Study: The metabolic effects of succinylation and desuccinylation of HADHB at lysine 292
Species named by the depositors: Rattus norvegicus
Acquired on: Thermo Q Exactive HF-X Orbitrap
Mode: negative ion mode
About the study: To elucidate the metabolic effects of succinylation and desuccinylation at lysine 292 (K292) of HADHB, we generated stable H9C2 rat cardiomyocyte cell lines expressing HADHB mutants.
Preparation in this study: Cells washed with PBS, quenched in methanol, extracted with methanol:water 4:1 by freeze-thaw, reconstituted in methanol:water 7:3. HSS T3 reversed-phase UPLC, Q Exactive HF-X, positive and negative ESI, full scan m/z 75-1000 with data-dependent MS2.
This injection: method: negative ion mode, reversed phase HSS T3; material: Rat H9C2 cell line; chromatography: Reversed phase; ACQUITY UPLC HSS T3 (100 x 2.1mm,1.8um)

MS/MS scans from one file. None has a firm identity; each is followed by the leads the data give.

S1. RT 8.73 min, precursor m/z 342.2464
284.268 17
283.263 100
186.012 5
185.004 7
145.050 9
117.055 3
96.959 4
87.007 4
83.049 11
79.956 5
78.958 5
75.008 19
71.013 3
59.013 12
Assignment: Ranked ion formulas (unconfirmed): C19H36NO2S- (score 0.70, explains 56%). The first would be C19H37NO2S as [M-H]-. If C19H36NO2S-: peaks explained: 283.263 C18H35O2-, 83.049 C5H7O-, 59.013 C2H3O2-.

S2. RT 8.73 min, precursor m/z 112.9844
112.985 5 C2F3O2- (precursor)
85.028 5
79.956 16
68.994 100 CF3- (CO2 lost)
Assignment: Likely Trifluoroacetic acid, O=C(O)C(F)(F)F (C2HF3O2, [M-H]-). Confidence 0.81.
Chance of each structure for C2HF3O2 [M-H]-: Trifluoroacetic acid, O=C(O)C(F)(F)F (0.81) | something else (0.19)

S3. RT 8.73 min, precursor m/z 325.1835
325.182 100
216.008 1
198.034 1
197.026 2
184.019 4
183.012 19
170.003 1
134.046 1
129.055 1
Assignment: The ion is C18H29O3S-.

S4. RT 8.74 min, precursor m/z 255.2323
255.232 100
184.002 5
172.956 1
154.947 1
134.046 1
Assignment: Ion formula probably C16H31O2-.

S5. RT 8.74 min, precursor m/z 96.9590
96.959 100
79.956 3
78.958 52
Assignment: Reads as inorganic or metal-containing ion. This scan alone may not settle the call. Confidence 0.76.

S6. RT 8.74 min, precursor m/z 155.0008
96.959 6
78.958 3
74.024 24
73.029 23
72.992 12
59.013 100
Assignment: Ranked ion formulas (unconfirmed): C3H7O5S- (score 0.84, explains 55%). The first would be C3H8O5S as [M-H]-. If C3H7O5S-: fragment formulas: 96.959 HO4S-, 73.029 C3H5O2-, 72.992 C2HO3-, 59.013 C2H3O2-.

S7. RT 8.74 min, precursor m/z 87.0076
87.007 100 C3H3O3- (precursor)
72.992 5 C2HO3- (CH2 lost)
69.008 3
62.052 1
59.013 7 C2H3O2- (CO lost)
52.021 1
Assignment: Ion formula probably C3H3O3-. This scan alone may not settle the call. Confidence 0.73.
Chance of each structure for C3H4O3 [M-H]-: Glycidic acid, O=C(O)C1CO1 (0.20) | 2,3-dihydroxycyclopropan-1-one, O=C1C(O)C1O (0.04) | something else (0.76)

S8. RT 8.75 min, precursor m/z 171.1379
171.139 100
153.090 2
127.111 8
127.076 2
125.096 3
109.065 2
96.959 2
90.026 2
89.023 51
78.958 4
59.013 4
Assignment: Low-mass fragments fit 59.013 C2H3O2-.
